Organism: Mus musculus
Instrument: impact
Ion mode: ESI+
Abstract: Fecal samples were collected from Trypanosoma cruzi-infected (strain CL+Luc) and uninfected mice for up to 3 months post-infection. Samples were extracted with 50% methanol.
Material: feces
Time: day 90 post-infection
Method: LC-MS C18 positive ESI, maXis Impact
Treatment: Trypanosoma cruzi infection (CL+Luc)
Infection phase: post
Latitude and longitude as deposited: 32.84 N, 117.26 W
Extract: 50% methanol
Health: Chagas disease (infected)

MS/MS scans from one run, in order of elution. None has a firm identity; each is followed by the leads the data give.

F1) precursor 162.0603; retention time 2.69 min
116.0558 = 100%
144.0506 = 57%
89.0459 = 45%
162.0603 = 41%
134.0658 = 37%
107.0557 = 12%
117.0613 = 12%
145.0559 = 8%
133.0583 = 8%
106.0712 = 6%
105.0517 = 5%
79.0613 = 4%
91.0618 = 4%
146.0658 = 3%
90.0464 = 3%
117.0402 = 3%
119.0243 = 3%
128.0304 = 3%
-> Best ion formula, uncertain: C6H12NO2S+. This scan alone may not settle the call.

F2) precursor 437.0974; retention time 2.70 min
230.0469 = 100% (C12H8NO4+)
162.0605 = 39%
282.0325 = 23%
231.0501 = 13%
264.0220 = 8%
208.0647 = 7%
190.0548 = 6%
163.0642 = 5%
300.0426 = 4%
411.0799 = 4%
283.0355 = 3%
256.0538 = 3%
246.0118 = 2%
238.0430 = 2%
365.0739 = 2%
-> Best ion formula, uncertain: C20H18N2NaO8+. Confidence 0.87.

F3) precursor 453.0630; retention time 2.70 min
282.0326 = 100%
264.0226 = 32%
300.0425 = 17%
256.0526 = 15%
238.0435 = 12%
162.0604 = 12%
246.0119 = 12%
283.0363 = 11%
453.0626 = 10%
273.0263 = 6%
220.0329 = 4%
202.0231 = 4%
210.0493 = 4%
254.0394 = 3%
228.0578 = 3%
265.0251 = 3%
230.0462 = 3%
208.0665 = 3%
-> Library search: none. Tentative formulas, best first: C18H17N2O10S+ (score 0.17, explains 100%).

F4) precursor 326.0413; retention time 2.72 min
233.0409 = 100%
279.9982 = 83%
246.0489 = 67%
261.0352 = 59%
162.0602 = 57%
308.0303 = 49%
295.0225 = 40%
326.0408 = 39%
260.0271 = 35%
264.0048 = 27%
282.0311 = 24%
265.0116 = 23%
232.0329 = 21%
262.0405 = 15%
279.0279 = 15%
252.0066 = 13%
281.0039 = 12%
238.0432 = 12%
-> Likely Urothion, CSc1c(C(O)CO)sc2nc3nc(N)[nH]c(=O)c3nc12 (C11H11N5O3S2, [M+H]+).

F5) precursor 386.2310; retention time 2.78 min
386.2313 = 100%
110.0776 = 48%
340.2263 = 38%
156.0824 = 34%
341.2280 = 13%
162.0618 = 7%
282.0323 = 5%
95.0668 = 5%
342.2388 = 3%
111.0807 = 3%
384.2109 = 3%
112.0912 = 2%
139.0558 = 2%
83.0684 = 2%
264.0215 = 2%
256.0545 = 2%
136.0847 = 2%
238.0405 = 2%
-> Best ion formula, uncertain: C18H32N3O6+. This scan alone may not settle the call.

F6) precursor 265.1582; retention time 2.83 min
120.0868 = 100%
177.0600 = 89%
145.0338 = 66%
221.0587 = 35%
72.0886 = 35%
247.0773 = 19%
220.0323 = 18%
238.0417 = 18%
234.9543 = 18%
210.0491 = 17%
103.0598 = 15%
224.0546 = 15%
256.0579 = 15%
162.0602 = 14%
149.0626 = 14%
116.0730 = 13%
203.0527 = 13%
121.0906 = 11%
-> C14H21N2O3+; most likely C14H20N2O3 as [M+H]+. No structure assigned. Much of the strong signal is not assigned to this ion.

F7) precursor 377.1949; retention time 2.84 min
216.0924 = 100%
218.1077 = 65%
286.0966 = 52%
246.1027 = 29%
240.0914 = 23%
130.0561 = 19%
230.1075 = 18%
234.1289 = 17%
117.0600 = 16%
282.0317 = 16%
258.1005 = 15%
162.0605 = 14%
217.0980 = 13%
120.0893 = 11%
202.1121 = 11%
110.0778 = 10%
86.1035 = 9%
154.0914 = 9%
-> Best ion formula, uncertain: C16H29N2O8+. This scan alone may not settle the call. Much of the strong signal is not assigned to this ion.

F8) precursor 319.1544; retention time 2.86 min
277.1335 = 100% (C13H17N4O3+ loss of CH2N2)
259.1230 = 38%
302.1277 = 36% (C14H16N5O3+ loss of NH3)
231.0804 = 33%
284.1178 = 14% (C14H14N5O2+ loss of H2O + NH3)
278.1364 = 13%
319.1515 = 12% (C14H19N6O3+ precursor)
233.1442 = 10%
150.0604 = 7%
132.0501 = 6%
151.1292 = 6%
151.0677 = 5%
257.1074 = 5%
140.0869 = 5%
230.0969 = 5%
278.2249 = 4%
187.0913 = 4%
232.0845 = 4%
-> Best ion formula, uncertain: C14H19N6O3+. This scan alone may not settle the call. Confidence 0.74.

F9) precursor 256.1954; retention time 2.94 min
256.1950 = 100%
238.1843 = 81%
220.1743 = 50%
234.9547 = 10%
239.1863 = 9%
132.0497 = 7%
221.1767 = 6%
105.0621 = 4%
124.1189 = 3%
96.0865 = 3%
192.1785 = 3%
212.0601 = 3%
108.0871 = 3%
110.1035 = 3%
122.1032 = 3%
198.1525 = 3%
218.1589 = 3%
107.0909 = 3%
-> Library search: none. No formula scored well. Neutral losses: H2O to 238.1843, 2 H2O to 220.1743.

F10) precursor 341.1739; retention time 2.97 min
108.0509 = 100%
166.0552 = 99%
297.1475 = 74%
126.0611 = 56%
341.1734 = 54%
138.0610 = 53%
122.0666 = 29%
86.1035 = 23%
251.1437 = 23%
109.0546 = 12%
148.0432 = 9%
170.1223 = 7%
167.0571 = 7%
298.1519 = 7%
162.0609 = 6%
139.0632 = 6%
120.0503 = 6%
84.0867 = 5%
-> Reads as metal adduct ion. Confidence 0.56.

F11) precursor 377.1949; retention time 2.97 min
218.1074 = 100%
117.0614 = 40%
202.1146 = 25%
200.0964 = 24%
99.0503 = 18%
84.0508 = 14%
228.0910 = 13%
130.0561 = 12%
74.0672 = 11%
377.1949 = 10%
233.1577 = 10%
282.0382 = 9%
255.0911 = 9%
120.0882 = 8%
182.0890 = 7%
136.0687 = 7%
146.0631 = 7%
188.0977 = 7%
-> Ion formula C16H29N2O8+; adduct and structure open. This scan alone may not settle the call. Much of the strong signal is not assigned to this ion.

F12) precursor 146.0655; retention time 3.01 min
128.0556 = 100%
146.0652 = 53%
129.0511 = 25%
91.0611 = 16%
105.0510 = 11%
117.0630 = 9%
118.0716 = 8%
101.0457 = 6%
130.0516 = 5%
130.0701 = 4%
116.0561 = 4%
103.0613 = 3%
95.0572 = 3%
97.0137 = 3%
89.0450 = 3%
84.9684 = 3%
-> Best ion formula, uncertain: C6H12NOS+. This scan alone may not settle the call.

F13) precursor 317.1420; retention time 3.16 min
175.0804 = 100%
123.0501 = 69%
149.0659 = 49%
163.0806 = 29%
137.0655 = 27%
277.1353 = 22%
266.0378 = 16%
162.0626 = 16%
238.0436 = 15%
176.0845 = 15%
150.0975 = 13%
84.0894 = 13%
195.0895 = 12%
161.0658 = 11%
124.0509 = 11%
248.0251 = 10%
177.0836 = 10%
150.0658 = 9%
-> Best ion formula, uncertain: C18H21O5+. This scan alone may not settle the call. Much of the strong signal is not assigned to this ion.

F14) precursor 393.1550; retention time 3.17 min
216.0928 = 100%
300.1128 = 70% (C14H14N5O3+ loss of C2H7NO3)
240.0928 = 37%
217.0971 = 16%
230.1065 = 12%
246.1022 = 12%
301.1160 = 11%
272.1172 = 9% (C13H14N5O2+)
268.0865 = 9%
285.1064 = 8%
241.0956 = 8%
116.0768 = 6%
241.1462 = 6%
84.0874 = 6%
218.1089 = 6%
204.0930 = 5%
84.0520 = 5%
136.0699 = 5%
-> Ion formula C16H21N6O6+; adduct and structure open. Confidence 0.92.

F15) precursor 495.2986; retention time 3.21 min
495.2990 = 100% (C28H39N4O4+ precursor)
466.2725 = 27% (C27H36N3O4+ loss of CH3N)
478.2729 = 12% (C28H36N3O4+ loss of NH3)
421.2149 = 12% (C25H29N2O4+ loss of C3H10N2)
155.1236 = 12%
467.2760 = 10%
452.2569 = 8% (C26H34N3O4+ loss of C2H5N)
112.1184 = 8%
225.0952 = 8%
350.1790 = 6% (C22H24NO3+)
129.1447 = 5%
479.2768 = 5%
100.0827 = 4%
422.2187 = 4%
253.0900 = 3%
229.2072 = 3%
453.2595 = 3%
271.1014 = 3%
-> C28H39N4O4+; most likely C28H38N4O4 as [M+H]+. No structure assigned. Confidence 0.77.
Candidates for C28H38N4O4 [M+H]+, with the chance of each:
- O=C1CC2NCCCNCCCCN(CCCN1)C(=O)CCc1ccc(O)c(c1)Oc1ccc2cc1 (in silico), p=0.17
- none of these, p=0.83
